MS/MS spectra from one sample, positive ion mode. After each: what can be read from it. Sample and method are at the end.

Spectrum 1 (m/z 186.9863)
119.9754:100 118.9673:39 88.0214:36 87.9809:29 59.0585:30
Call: Likely inorganic or metal-containing ion. The spectrum may be mixed. RT = 14.6 min Collision energy 50.

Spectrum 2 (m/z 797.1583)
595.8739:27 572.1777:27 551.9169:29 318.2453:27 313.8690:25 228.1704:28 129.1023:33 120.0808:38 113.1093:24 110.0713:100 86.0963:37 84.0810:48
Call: No confident formula. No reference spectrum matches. The spectrum may be mixed. RT = 14.9 min Collision energy 50.

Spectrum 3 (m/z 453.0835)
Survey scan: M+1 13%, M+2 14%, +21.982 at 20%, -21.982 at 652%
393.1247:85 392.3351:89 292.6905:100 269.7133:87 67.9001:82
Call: Likely inorganic or metal-containing ion. RT = 14.8 min Collision energy 50.

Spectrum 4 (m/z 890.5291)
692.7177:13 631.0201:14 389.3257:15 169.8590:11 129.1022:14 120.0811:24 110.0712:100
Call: Best ion formula, uncertain: C46H69N10O8+. The selected precursor is its M+1 isotope peak. RT = 14.9 min Collision energy 50.

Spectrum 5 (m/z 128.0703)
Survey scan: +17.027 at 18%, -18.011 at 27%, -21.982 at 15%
128.0709:74[C6H10NO2+ precursor] 90.0268:26 82.0653:100[C5H8N+ (CH2O2 lost)] 55.0543:27[C4H7+ (C2H3NO2 lost)] 48.0321:29
Call: Ion C6H10NO2+, likely [M+H]+ of C6H9NO2; structure open. RT = 15.0 min Collision energy 50.
Chance of each structure for C6H9NO2 [M+H]+: 0.19 4-Methylene-proline, C=C1CNC(C(=O)O)C1 | 0.10 2,3,4,5-tetrahydropyridine-2-carboxylic acid, O=C(O)C1CCCC=N1 | 0.06 [(2R)-4-methylidenepyrrolidin-2-yl] formate, C=C1CNC(OC=O)C1 | 0.65 other

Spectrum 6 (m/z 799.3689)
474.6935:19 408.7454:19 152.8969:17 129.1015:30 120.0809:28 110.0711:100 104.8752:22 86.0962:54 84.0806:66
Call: No confident formula. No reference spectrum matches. The spectrum may be mixed. RT = 15.4 min Collision energy 50.

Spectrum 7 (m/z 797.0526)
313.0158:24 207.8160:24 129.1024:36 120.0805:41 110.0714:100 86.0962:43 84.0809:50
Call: No confident formula. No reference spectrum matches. The spectrum may be mixed. RT = 15.3 min Collision energy 50.

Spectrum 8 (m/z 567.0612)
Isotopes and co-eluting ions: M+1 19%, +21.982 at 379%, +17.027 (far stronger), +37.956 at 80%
352.1277:55 321.8041:50 122.0204:52 105.1051:52 97.0284:100[C5H5O2+] 61.0776:57
Call: Best ion formula, uncertain: C15H25N2O17P2+. RT = 15.3 min Collision energy 50.
Chance of each structure for C15H24N2O17P2 [M+H]+: 0.26 O=c1ccn(C2OC(COP(=O)(O)OP(=O)(O)OC3OC(C(O)CO)C(O)C3O)C(O)C2O)c(=O)[nH]1 | 0.09 Uridine diphosphate glucose, O=c1nc(O)ccn1C1OC(COP(=O)(O)OP(=O)(O)OC2OC(CO)C(O)C(O)C2O)C(O)C1O | 0.06 O=c1ccn(C2OC(COP(=O)(O)OP(=O)(O)OCC3(O)OC(CO)C(O)C3O)C(O)C2O)c(=O)[nH]1 | 0.05 O=c1ccn(C2OC(COP(=O)(O)OP(=O)(O)OC3C(O)C(O)C(O)C(O)C3O)C(O)C2O)c(=O)[nH]1 | 0.05 O=CC(O)C(O)C(O)C(CO)OP(=O)(OCC1OC(n2ccc(=O)[nH]c2=O)C(O)C1O)OP(=O)(O)O | 0.49 other

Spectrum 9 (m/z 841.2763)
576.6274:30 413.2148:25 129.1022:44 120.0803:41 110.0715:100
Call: No confident formula. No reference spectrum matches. The spectrum may be mixed. RT = 14.6 min Collision energy 50.

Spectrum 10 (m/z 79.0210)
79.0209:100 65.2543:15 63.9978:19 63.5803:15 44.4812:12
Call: Ion formula C2H7OS+; adduct and structure open. This scan alone may not settle the call. RT = 15.0 min Collision energy 50.

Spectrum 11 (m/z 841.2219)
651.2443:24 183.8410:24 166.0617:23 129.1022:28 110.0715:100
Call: No confident formula. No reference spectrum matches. The spectrum may be mixed. RT = 14.7 min Collision energy 50.

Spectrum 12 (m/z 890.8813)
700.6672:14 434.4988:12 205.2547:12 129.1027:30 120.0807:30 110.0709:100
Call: No confident formula. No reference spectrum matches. The spectrum may be mixed. RT = 14.9 min Collision energy 50.

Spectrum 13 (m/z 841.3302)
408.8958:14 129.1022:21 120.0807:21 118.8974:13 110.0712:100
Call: No confident formula. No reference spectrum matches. The spectrum may be mixed. RT = 14.8 min Collision energy 50.

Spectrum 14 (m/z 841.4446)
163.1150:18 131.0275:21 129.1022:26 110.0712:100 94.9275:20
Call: No confident formula. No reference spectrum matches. The spectrum may be mixed. RT = 14.6 min Collision energy 50.

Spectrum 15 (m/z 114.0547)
114.0552:38[C5H8NO2+ precursor] 86.0597:14[C4H8NO+ (CO lost)] 72.0808:24 63.9812:9 44.0494:100[C2H6N+ (C3H2O2 lost)] 43.0178:13[C2H3O+ (C3H5NO lost)]
Call: Ion formula C5H8NO2+; adduct and structure open. The spectrum may be mixed. RT = 15.3 min Collision energy 50.
Chance of each structure: 0.27 N-acetylalanine, CC(=O)NC(C)C(=O)O as [M+H-H2O]+ | 0.04 1-methylpyrrole-2,4-diol, Cn1cc(O)cc1O as [M+H]+ | 0.69 other

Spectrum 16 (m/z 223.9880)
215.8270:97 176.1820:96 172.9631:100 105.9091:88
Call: Likely inorganic or metal-containing ion. RT = 14.5 min Collision energy 50.

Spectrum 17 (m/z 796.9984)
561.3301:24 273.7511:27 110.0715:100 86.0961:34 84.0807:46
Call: No confident formula. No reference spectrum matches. The spectrum may be mixed. RT = 14.9 min Collision energy 50.

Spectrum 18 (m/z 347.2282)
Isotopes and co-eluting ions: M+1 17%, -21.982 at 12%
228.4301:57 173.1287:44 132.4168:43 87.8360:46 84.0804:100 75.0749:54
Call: Best ion formula, uncertain: C15H31N4O5+. Some main peaks are unassigned, so the spectrum may be mixed. RT = 15.1 min Collision energy 50.

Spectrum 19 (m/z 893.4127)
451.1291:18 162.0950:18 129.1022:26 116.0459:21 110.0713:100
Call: No confident formula. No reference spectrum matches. RT = 15.2 min Collision energy 50.

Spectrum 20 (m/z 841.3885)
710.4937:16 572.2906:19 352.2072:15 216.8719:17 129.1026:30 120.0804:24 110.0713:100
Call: No confident formula. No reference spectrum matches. The spectrum may be mixed. RT = 14.9 min Collision energy 50.

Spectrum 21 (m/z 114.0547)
114.0552:39[C5H8NO2+ precursor] 89.0256:8 86.0716:11 86.0600:14[C4H8NO+ (CO lost)] 72.0810:18 71.9556:9 68.0506:9 55.0857:7 44.0494:100[C2H6N+ (C3H2O2 lost)]
Call: Ion formula C5H8NO2+; adduct and structure open. This scan alone may not settle the call. The spectrum may be mixed. RT = 14.8 min Collision energy 50.
Chance of each structure: 0.24 N-acetylalanine, CC(=O)NC(C)C(=O)O as [M+H-H2O]+ | 0.04 1-methylpyrrole-2,4-diol, Cn1cc(O)cc1O as [M+H]+ | 0.72 other

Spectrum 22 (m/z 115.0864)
115.0869:9[C5H11N2O+ precursor] 87.0917:4[C4H11N2+ (CO lost)] 72.0807:100[C4H10N+ (HNCO lost)] 70.0651:28[C4H8N+ (CH3NO lost)] 55.0542:21[C4H7+ (CH4N2O lost)]
Call: Ion C5H11N2O+, likely [M+H]+ of C5H10N2O; structure open. The spectrum may be mixed. RT = 14.8 min Collision energy 50.

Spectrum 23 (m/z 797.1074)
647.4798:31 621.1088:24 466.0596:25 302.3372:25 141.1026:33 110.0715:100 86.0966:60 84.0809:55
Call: No confident formula. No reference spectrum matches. The spectrum may be mixed. RT = 14.9 min Collision energy 50.

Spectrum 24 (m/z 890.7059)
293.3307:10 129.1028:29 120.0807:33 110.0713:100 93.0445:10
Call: No confident formula. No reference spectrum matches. The spectrum may be mixed. RT = 15.1 min Collision energy 50.

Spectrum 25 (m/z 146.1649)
112.1125:11 94.2309:10 85.3440:11 72.0808:100[C4H10N+ (C3H10N2 lost)] 49.2421:11 48.6726:10
Call: Likely spermidine, NCCCCNCCCN or a close isomer (C7H19N3, [M+H]+). RT = 15.3 min Collision energy 50.
Chance of each structure for C7H19N3 [M+H]+: 0.47 spermidine, NCCCCNCCCN | 0.53 other

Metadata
Instrument: Thermo Orbitrap Exploris 240
Run type: pooled QC
Sample: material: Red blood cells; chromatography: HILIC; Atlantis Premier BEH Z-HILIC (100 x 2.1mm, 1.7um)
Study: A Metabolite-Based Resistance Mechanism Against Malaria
